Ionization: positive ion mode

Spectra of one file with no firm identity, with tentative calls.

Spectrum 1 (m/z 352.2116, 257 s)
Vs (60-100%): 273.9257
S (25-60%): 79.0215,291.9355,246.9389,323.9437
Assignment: Ion C19H30NO5+, likely [M+NH4]+ of C19H26O5; structure open. Much of the strong signal is not assigned to this ion.

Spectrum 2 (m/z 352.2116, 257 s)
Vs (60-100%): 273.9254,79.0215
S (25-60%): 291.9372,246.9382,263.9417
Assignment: Ion C19H30NO5+, likely [M+NH4]+ of C19H26O5; structure open. Much of the strong signal is not assigned to this ion.

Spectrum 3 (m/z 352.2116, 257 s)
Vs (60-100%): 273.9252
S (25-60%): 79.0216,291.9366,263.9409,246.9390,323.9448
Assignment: Ion C19H30NO5+, likely [M+NH4]+ of C19H26O5; structure open. Much of the strong signal is not assigned to this ion.

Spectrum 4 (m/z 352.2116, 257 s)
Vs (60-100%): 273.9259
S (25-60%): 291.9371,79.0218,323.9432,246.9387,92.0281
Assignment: Ion C19H30NO5+, likely [M+NH4]+ of C19H26O5; structure open. Much of the strong signal is not assigned to this ion.

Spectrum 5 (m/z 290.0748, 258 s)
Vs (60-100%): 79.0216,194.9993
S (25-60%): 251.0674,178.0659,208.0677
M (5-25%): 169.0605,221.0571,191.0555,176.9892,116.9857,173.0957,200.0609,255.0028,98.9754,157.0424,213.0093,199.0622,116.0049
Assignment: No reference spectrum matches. Formula: undetermined. Low-mass fragments fit 169.0605 C7H9N2O3+.

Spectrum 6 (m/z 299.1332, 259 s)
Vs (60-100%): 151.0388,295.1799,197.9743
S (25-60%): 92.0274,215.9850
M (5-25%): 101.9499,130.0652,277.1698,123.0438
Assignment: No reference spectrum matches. Formula: undetermined. Low-mass fragments fit 130.0652 C9H8N+.

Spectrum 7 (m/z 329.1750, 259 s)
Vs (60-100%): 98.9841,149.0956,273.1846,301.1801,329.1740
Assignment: Ion C20H25O4+, likely [M+H]+ of C20H24O4; structure open. Estimated probability 0.72.
Chance of each structure for C20H24O4 [M+H]+: Sobetirome, Cc1cc(OCC(=O)O)cc(C)c1Cc1ccc(O)c(C(C)C)c1 0.36 | something else 0.64
Annotated peaks: 329.1740 C20H25O4+ (precursor) | 301.1801 C19H25O3+ (loss of CO) | 273.1846 C18H25O2+ (loss of C2O2) | 149.0956 C10H13O+ (loss of C10H12O3)

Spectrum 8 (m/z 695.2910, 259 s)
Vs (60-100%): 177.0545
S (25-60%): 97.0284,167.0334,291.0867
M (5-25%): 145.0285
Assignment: Ion formula probably C34H47O15+. Estimated probability 0.70.
Annotated peaks: 291.0867 C15H15O6+ | 177.0545 C10H9O3+ | 167.0334 C8H7O4+ | 145.0285 C9H5O2+ | 97.0284 C5H5O2+

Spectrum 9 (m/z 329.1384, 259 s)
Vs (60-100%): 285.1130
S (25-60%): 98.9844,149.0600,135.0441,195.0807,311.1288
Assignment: Ion formula probably C19H21O5+. Estimated probability 0.78.
Annotated peaks: 311.1288 C19H19O4+ (loss of H2O) | 285.1130 C17H17O4+ (loss of C2H4O) | 195.0807 C14H11O+ (loss of C5H10O4) | 149.0600 C9H9O2+ (loss of C10H12O3) | 135.0441 C8H7O2+ (loss of C11H14O3)

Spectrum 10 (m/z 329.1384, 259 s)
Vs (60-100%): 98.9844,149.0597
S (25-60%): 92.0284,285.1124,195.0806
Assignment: Ion formula probably C19H21O5+. Estimated probability 0.78.
Annotated peaks: 285.1124 C17H17O4+ (loss of C2H4O) | 195.0806 C14H11O+ (loss of C5H10O4) | 149.0597 C9H9O2+ (loss of C10H12O3)

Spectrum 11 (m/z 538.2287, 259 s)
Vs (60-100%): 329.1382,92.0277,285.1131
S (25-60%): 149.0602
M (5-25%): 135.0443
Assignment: Ion C26H36NO11+, likely [M+NH4]+ of C26H32O11; structure open. Estimated probability 0.82.
Chance of each structure for C26H32O11 [M+NH4]+: COc1cc(CCCO)cc2c1OC(c1ccc3c(c1)OCO3)C2COC1OC(CO)C(O)C(O)C1O 0.26 | something else 0.74
Annotated peaks: 329.1382 C19H21O5+ | 285.1131 C17H17O4+ | 149.0602 C9H9O2+ | 135.0443 C8H7O2+

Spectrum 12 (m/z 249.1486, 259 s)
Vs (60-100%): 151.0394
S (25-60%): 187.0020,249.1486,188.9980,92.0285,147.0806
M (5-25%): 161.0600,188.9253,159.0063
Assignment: Ion formula probably C15H21O3+.

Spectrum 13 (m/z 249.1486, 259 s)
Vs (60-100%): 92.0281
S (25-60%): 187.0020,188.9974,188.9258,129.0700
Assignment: Ion C15H21O3+, likely [M+H]+ of C15H20O3; structure open. Much of the strong signal is not assigned to this ion.

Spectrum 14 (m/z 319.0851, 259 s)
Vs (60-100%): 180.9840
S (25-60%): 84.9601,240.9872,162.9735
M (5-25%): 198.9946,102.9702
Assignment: Reads as calcium adduct ion (CaC7H23N2O7S+). Estimated probability 0.54.

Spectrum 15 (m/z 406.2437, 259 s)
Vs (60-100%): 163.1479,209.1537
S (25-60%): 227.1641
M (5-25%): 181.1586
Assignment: Ion C19H36NO8+, likely [M+NH4]+ of C19H32O8; structure open. Estimated probability 0.89.
Annotated peaks: 227.1641 C13H23O3+ (loss of C6H13NO5) | 209.1537 C13H21O2+ (loss of C6H15NO6) | 181.1586 C12H21O+ | 163.1479 C12H19+
